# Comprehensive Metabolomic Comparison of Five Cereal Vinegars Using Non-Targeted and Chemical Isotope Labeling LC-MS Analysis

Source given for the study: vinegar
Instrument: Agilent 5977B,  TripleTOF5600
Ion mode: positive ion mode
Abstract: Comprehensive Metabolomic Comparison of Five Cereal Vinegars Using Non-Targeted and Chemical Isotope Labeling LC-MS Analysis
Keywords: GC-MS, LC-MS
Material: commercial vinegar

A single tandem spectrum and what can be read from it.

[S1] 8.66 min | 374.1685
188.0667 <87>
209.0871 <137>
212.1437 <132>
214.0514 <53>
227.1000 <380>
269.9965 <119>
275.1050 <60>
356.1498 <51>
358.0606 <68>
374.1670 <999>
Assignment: [M+Na]+ of C17H25N3O5; a weak lead is Val-Ser-Phe, CC(C)C(N)C(=O)NC(CO)C(=O)NC(Cc1ccccc1)C(=O)O or something close to it. Class: Polypeptides. Another ion of the same compound would help confirm this.
